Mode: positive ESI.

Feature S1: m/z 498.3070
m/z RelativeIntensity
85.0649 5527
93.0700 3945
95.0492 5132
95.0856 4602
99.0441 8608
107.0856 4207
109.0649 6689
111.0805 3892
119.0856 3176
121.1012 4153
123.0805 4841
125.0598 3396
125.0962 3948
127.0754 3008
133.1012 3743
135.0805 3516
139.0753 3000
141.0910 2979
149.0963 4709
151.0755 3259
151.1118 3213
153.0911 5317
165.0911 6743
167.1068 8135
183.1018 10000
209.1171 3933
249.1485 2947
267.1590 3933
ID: Likely formula C26H40O8 ([M+NH4]+, ion C26H44NO8+). RT = 530 s.
Peak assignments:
- 85.0649 = C5H9O+
- 93.0700 = C7H9+
- 95.0492 = C6H7O+
- 95.0856 = C7H11+
- 99.0441 = C5H7O2+
- 107.0856 = C8H11+
- 109.0649 = C7H9O+
- 111.0805 = C7H11O+
- 119.0856 = C9H11+
- 141.0910 = C8H13O2+
- 151.0755 = C9H11O2+
- 183.1018 = C10H15O3+
- 209.1171 = C12H17O3+
- 249.1485 = C15H21O3+
- 267.1590 = C15H23O4+

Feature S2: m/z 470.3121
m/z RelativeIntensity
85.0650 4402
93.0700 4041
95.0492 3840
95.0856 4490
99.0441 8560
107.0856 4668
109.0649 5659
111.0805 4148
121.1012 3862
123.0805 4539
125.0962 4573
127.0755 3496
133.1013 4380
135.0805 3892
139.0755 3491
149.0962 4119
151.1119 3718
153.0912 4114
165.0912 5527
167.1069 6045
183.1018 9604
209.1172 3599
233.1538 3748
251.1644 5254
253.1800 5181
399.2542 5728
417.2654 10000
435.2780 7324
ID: Likely formula C25H40O7 ([M+NH4]+, ion C25H44NO7+). RT = 542 s.
Peak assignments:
- 85.0650 = C5H9O+
- 93.0700 = C7H9+
- 95.0492 = C6H7O+
- 95.0856 = C7H11+
- 99.0441 = C5H7O2+
- 107.0856 = C8H11+
- 109.0649 = C7H9O+
- 111.0805 = C7H11O+
- 183.1018 = C10H15O3+
- 209.1172 = C12H17O3+
- 233.1538 = C15H21O2+
- 251.1644 = C15H23O3+
- 253.1800 = C15H25O3+
- 399.2542 = C25H35O4+ loss of H9NO3

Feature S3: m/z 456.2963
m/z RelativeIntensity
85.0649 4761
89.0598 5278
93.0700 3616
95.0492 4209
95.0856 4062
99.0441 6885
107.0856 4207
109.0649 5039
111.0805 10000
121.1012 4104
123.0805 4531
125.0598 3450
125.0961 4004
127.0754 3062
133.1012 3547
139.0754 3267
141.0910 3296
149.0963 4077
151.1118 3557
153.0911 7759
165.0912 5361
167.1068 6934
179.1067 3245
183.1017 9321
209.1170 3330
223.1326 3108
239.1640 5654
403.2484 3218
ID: Likely formula C24H38O7 ([M+NH4]+, ion C24H42NO7+). RT = 536 s.
Peak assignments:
- 85.0649 = C5H9O+
- 93.0700 = C7H9+
- 95.0492 = C6H7O+
- 95.0856 = C7H11+
- 99.0441 = C5H7O2+
- 107.0856 = C8H11+
- 109.0649 = C7H9O+
- 111.0805 = C7H11O+
- 141.0910 = C8H13O2+
- 179.1067 = C11H15O2+
- 183.1017 = C10H15O3+
- 209.1170 = C12H17O3+
- 223.1326 = C13H19O3+
- 239.1640 = C14H23O3+
- 403.2484 = C24H35O5+ loss of 2 H2O + NH3

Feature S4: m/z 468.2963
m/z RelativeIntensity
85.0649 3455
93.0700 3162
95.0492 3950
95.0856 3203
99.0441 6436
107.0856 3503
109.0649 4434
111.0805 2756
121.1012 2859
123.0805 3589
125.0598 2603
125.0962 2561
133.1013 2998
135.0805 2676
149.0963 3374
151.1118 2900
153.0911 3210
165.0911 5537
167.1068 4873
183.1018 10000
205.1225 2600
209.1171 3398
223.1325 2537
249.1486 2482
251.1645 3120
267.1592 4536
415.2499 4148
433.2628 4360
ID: Likely formula C25H38O7 ([M+NH4]+, ion C25H42NO7+). RT = 548 s.
Peak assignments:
- 85.0649 = C5H9O+
- 93.0700 = C7H9+
- 95.0492 = C6H7O+
- 95.0856 = C7H11+
- 99.0441 = C5H7O2+
- 107.0856 = C8H11+
- 109.0649 = C7H9O+
- 111.0805 = C7H11O+
- 183.1018 = C10H15O3+
- 205.1225 = C13H17O2+
- 209.1171 = C12H17O3+
- 223.1325 = C13H19O3+
- 249.1486 = C15H21O3+
- 251.1645 = C15H23O3+
- 267.1592 = C15H23O4+

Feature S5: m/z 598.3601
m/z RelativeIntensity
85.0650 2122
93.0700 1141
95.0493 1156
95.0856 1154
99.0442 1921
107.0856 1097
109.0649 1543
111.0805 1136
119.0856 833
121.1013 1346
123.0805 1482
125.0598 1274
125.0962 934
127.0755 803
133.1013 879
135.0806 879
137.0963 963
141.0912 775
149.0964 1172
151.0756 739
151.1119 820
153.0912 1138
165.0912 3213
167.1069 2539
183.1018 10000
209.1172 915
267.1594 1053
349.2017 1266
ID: Best ion formula, uncertain: C26H57NNaO10S+. Another ion of the same compound would help confirm this. RT = 553 s.
Peak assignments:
- 85.0650 = C5H9O+
- 93.0700 = C7H9+
- 95.0493 = C6H7O+
- 95.0856 = C7H11+
- 99.0442 = C5H7O2+
- 107.0856 = C8H11+
- 109.0649 = C7H9O+
- 111.0805 = C7H11O+
- 119.0856 = C9H11+
- 141.0912 = C8H13O2+
- 151.0756 = C9H11O2+
- 183.1018 = C10H15O3+
- 209.1172 = C12H17O3+
- 267.1594 = C15H23O4+

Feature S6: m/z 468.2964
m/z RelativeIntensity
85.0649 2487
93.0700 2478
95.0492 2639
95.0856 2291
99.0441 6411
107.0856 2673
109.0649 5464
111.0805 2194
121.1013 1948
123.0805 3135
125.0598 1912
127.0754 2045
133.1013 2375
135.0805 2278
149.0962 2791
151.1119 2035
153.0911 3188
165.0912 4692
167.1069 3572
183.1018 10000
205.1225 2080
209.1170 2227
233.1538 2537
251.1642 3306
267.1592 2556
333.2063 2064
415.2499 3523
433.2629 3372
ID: Likely formula C25H38O7 ([M+NH4]+, ion C25H42NO7+). RT = 542 s.
Peak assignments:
- 85.0649 = C5H9O+
- 93.0700 = C7H9+
- 95.0492 = C6H7O+
- 95.0856 = C7H11+
- 99.0441 = C5H7O2+
- 107.0856 = C8H11+
- 109.0649 = C7H9O+
- 111.0805 = C7H11O+
- 183.1018 = C10H15O3+
- 205.1225 = C13H17O2+
- 209.1170 = C12H17O3+
- 233.1538 = C15H21O2+
- 251.1642 = C15H23O3+
- 267.1592 = C15H23O4+
- 333.2063 = C20H29O4+

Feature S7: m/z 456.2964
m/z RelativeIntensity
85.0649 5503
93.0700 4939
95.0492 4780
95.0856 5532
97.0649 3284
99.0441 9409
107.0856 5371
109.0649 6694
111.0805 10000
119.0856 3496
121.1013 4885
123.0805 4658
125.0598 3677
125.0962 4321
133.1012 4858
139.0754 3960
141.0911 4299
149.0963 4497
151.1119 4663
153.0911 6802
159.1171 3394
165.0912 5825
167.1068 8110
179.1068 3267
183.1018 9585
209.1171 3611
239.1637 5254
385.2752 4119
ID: Likely formula C24H38O7 ([M+NH4]+, ion C24H42NO7+). RT = 543 s.
Peak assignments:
- 85.0649 = C5H9O+
- 93.0700 = C7H9+
- 95.0492 = C6H7O+
- 95.0856 = C7H11+
- 97.0649 = C6H9O+
- 99.0441 = C5H7O2+
- 107.0856 = C8H11+
- 109.0649 = C7H9O+
- 111.0805 = C7H11O+
- 119.0856 = C9H11+
- 141.0911 = C8H13O2+
- 159.1171 = C12H15+
- 179.1068 = C11H15O2+
- 183.1018 = C10H15O3+
- 209.1171 = C12H17O3+
- 239.1637 = C14H23O3+

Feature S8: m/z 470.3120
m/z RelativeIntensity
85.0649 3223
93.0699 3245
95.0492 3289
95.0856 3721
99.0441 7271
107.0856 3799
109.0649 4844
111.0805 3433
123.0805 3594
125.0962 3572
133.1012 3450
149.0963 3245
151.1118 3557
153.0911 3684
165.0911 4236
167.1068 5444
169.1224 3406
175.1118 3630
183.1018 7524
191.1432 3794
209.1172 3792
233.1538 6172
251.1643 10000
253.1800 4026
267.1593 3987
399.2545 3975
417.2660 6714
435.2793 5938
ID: Likely formula C25H40O7 ([M+NH4]+, ion C25H44NO7+). RT = 530 s.
Peak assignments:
- 85.0649 = C5H9O+
- 93.0699 = C7H9+
- 95.0492 = C6H7O+
- 95.0856 = C7H11+
- 99.0441 = C5H7O2+
- 107.0856 = C8H11+
- 109.0649 = C7H9O+
- 111.0805 = C7H11O+
- 169.1224 = C10H17O2+
- 175.1118 = C12H15O+
- 183.1018 = C10H15O3+
- 191.1432 = C13H19O+
- 209.1172 = C12H17O3+
- 233.1538 = C15H21O2+
- 251.1643 = C15H23O3+
- 253.1800 = C15H25O3+
- 267.1593 = C15H23O4+
- 399.2545 = C25H35O4+ loss of H9NO3

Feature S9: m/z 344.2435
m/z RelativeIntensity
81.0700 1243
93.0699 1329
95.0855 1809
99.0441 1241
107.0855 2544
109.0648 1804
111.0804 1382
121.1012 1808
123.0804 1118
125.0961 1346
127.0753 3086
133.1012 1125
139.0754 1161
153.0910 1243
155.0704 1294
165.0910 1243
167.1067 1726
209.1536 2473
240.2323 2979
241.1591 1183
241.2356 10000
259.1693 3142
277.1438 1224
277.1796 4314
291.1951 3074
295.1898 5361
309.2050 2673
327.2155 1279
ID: Composition C18H34NO5+; not identified further. RT = 515 s.
Peak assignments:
- 81.0700 = C6H9+
- 93.0699 = C7H9+
- 95.0855 = C7H11+
- 99.0441 = C5H7O2+
- 107.0855 = C8H11+
- 109.0648 = C7H9O+
- 111.0804 = C7H11O+
- 155.0704 = C8H11O3+
- 209.1536 = C13H21O2+
- 240.2323 = C15H30NO+
- 241.1591 = C17H21O+
- 259.1693 = C17H23O2+ loss of CH11NO3
- 277.1796 = C17H25O3+ loss of CH9NO2
- 291.1951 = C18H27O3+ loss of 2 H2O + NH3
- 295.1898 = C17H27O4+ loss of CH7NO

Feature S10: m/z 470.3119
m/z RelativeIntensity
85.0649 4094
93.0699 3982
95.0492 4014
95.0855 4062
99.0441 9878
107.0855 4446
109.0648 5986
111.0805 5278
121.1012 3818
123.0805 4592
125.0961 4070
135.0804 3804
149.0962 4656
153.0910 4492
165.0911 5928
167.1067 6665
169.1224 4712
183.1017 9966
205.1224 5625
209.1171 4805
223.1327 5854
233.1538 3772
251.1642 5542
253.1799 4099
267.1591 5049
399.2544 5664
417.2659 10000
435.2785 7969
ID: Likely formula C25H40O7 ([M+NH4]+, ion C25H44NO7+). RT = 523 s.
Peak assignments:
- 85.0649 = C5H9O+
- 93.0699 = C7H9+
- 95.0492 = C6H7O+
- 95.0855 = C7H11+
- 99.0441 = C5H7O2+
- 107.0855 = C8H11+
- 109.0648 = C7H9O+
- 111.0805 = C7H11O+
- 169.1224 = C10H17O2+
- 183.1017 = C10H15O3+
- 205.1224 = C13H17O2+
- 209.1171 = C12H17O3+
- 223.1327 = C13H19O3+
- 233.1538 = C15H21O2+
- 251.1642 = C15H23O3+
- 253.1799 = C15H25O3+
- 267.1591 = C15H23O4+
- 399.2544 = C25H35O4+ loss of H9NO3

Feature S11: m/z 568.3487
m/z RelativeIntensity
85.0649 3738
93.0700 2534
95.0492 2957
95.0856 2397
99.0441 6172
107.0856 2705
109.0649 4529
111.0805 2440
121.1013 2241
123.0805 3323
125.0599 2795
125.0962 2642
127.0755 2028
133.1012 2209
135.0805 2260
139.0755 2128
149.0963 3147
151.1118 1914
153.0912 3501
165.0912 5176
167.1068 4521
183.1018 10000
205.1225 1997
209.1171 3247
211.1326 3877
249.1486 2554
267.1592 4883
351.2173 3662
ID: Likely formula C30H46O9 ([M+NH4]+, ion C30H50NO9+). RT = 528 s.
Peak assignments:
- 85.0649 = C5H9O+
- 93.0700 = C7H9+
- 95.0492 = C6H7O+
- 95.0856 = C7H11+
- 99.0441 = C5H7O2+
- 107.0856 = C8H11+
- 109.0649 = C7H9O+
- 111.0805 = C7H11O+
- 183.1018 = C10H15O3+
- 205.1225 = C13H17O2+
- 209.1171 = C12H17O3+
- 211.1326 = C12H19O3+
- 249.1486 = C15H21O3+
- 267.1592 = C15H23O4+
- 351.2173 = C20H31O5+

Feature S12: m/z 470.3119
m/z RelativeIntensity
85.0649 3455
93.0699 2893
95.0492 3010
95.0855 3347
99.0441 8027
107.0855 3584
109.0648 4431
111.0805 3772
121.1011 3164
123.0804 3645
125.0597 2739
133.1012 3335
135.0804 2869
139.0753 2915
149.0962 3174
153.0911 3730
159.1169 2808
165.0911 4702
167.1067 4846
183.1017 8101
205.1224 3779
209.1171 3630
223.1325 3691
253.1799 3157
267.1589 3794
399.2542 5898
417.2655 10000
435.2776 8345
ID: Likely formula C25H40O7 ([M+NH4]+, ion C25H44NO7+). RT = 516 s.
Peak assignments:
- 85.0649 = C5H9O+
- 93.0699 = C7H9+
- 95.0492 = C6H7O+
- 95.0855 = C7H11+
- 99.0441 = C5H7O2+
- 107.0855 = C8H11+
- 109.0648 = C7H9O+
- 111.0805 = C7H11O+
- 159.1169 = C12H15+
- 183.1017 = C10H15O3+
- 205.1224 = C13H17O2+
- 209.1171 = C12H17O3+
- 223.1325 = C13H19O3+
- 253.1799 = C15H25O3+
- 267.1589 = C15H23O4+
- 399.2542 = C25H35O4+ loss of H9NO3

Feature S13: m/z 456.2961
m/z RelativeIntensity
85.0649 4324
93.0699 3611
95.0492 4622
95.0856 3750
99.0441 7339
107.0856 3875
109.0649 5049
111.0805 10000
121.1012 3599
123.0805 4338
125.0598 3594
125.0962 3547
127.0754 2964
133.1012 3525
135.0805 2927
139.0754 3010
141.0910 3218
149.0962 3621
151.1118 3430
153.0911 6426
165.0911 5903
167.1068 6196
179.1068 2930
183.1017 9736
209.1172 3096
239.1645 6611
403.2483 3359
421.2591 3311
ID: Likely formula C24H38O7 ([M+NH4]+, ion C24H42NO7+). RT = 528 s.
Peak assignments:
- 85.0649 = C5H9O+
- 93.0699 = C7H9+
- 95.0492 = C6H7O+
- 95.0856 = C7H11+
- 99.0441 = C5H7O2+
- 107.0856 = C8H11+
- 109.0649 = C7H9O+
- 111.0805 = C7H11O+
- 141.0910 = C8H13O2+
- 179.1068 = C11H15O2+
- 183.1017 = C10H15O3+
- 209.1172 = C12H17O3+
- 239.1645 = C14H23O3+
- 403.2483 = C24H35O5+ loss of 2 H2O + NH3
- 421.2591 = C24H37O6+ loss of H2O + NH3

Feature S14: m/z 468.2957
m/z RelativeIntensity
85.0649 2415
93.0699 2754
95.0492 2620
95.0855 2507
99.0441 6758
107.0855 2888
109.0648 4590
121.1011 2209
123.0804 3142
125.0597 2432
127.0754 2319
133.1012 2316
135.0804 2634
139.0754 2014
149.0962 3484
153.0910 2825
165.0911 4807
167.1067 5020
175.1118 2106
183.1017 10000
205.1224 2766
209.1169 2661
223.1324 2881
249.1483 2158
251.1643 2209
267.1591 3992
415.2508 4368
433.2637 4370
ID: Likely formula C25H38O7 ([M+NH4]+, ion C25H42NO7+). RT = 517 s.
Peak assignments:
- 85.0649 = C5H9O+
- 93.0699 = C7H9+
- 95.0492 = C6H7O+
- 95.0855 = C7H11+
- 99.0441 = C5H7O2+
- 107.0855 = C8H11+
- 109.0648 = C7H9O+
- 175.1118 = C12H15O+
- 183.1017 = C10H15O3+
- 205.1224 = C13H17O2+
- 209.1169 = C12H17O3+
- 223.1324 = C13H19O3+
- 249.1483 = C15H21O3+
- 251.1643 = C15H23O3+
- 267.1591 = C15H23O4+

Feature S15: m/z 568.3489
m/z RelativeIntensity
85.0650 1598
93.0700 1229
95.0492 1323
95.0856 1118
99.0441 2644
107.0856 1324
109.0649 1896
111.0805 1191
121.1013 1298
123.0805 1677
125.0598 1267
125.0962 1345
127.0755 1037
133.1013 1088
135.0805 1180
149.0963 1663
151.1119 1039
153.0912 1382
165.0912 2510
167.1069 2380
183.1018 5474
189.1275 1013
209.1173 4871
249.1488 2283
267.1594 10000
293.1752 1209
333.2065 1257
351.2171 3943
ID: Likely formula C30H46O9 ([M+NH4]+, ion C30H50NO9+). RT = 550 s.
Peak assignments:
- 85.0650 = C5H9O+
- 93.0700 = C7H9+
- 95.0492 = C6H7O+
- 95.0856 = C7H11+
- 99.0441 = C5H7O2+
- 107.0856 = C8H11+
- 109.0649 = C7H9O+
- 111.0805 = C7H11O+
- 183.1018 = C10H15O3+
- 189.1275 = C13H17O+
- 209.1173 = C12H17O3+
- 249.1488 = C15H21O3+
- 267.1594 = C15H23O4+
- 293.1752 = C17H25O4+
- 333.2065 = C20H29O4+
- 351.2171 = C20H31O5+

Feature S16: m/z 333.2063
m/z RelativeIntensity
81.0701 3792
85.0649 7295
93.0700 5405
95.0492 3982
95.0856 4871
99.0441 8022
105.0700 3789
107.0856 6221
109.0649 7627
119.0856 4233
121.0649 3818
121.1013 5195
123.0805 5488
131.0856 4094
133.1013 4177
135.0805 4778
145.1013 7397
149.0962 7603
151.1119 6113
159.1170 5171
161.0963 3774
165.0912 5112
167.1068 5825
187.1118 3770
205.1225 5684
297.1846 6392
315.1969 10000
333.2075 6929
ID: Composition C20H29O4+; not identified further. RT = 547 s.
Peak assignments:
- 81.0701 = C6H9+
- 85.0649 = C5H9O+
- 93.0700 = C7H9+
- 95.0492 = C6H7O+
- 95.0856 = C7H11+
- 99.0441 = C5H7O2+
- 105.0700 = C8H9+
- 107.0856 = C8H11+
- 109.0649 = C7H9O+
- 119.0856 = C9H11+
- 131.0856 = C10H11+
- 159.1170 = C12H15+
- 161.0963 = C11H13O+
- 187.1118 = C13H15O+
- 205.1225 = C13H17O2+
- 297.1846 = C20H25O2+ loss of 2 H2O
- 333.2075 = C20H29O4+ (precursor)

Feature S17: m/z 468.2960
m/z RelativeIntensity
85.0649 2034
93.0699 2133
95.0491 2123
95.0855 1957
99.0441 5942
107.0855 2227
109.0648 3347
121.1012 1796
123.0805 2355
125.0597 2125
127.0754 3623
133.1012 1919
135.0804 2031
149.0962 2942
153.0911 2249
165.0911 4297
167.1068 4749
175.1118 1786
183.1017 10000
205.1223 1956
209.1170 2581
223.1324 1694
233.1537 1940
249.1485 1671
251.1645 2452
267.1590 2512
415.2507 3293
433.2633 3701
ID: Likely formula C25H38O7 ([M+NH4]+, ion C25H42NO7+). RT = 524 s.
Peak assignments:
- 85.0649 = C5H9O+
- 93.0699 = C7H9+
- 95.0491 = C6H7O+
- 95.0855 = C7H11+
- 99.0441 = C5H7O2+
- 107.0855 = C8H11+
- 109.0648 = C7H9O+
- 175.1118 = C12H15O+
- 183.1017 = C10H15O3+
- 205.1223 = C13H17O2+
- 209.1170 = C12H17O3+
- 223.1324 = C13H19O3+
- 233.1537 = C15H21O2+
- 249.1485 = C15H21O3+
- 251.1645 = C15H23O3+
- 267.1590 = C15H23O4+

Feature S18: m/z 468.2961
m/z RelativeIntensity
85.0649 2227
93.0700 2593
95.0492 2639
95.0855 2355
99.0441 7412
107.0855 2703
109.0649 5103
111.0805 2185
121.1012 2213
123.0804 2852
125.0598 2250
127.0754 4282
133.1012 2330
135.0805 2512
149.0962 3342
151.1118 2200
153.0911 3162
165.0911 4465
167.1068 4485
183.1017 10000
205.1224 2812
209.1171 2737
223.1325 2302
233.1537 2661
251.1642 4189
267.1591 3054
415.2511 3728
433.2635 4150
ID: Likely formula C25H38O7 ([M+NH4]+, ion C25H42NO7+). RT = 530 s.
Peak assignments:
- 85.0649 = C5H9O+
- 93.0700 = C7H9+
- 95.0492 = C6H7O+
- 95.0855 = C7H11+
- 99.0441 = C5H7O2+
- 107.0855 = C8H11+
- 109.0649 = C7H9O+
- 111.0805 = C7H11O+
- 183.1017 = C10H15O3+
- 205.1224 = C13H17O2+
- 209.1171 = C12H17O3+
- 223.1325 = C13H19O3+
- 233.1537 = C15H21O2+
- 251.1642 = C15H23O3+
- 267.1591 = C15H23O4+

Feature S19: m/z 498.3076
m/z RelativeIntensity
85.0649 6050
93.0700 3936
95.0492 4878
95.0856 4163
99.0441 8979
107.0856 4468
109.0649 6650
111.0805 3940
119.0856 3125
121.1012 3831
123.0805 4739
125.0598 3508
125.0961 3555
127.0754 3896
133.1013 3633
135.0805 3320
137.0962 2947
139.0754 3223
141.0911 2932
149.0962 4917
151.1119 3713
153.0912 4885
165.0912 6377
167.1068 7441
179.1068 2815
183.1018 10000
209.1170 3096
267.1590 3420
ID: Likely formula C26H40O8 ([M+NH4]+, ion C26H44NO8+). RT = 542 s.
Peak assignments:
- 85.0649 = C5H9O+
- 93.0700 = C7H9+
- 95.0492 = C6H7O+
- 95.0856 = C7H11+
- 99.0441 = C5H7O2+
- 107.0856 = C8H11+
- 109.0649 = C7H9O+
- 111.0805 = C7H11O+
- 119.0856 = C9H11+
- 141.0911 = C8H13O2+
- 179.1068 = C11H15O2+
- 183.1018 = C10H15O3+
- 209.1170 = C12H17O3+
- 267.1590 = C15H23O4+

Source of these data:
Source given for the study: environmental samples
Mass spectrometer: Q Exactive
Study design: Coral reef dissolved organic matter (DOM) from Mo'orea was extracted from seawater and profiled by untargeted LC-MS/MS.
Method: Q Exactive LC-MS/MS, PPL extract
Setting: coral reef, Mo'orea
Material: seawater DOM (PPL extract)
Title: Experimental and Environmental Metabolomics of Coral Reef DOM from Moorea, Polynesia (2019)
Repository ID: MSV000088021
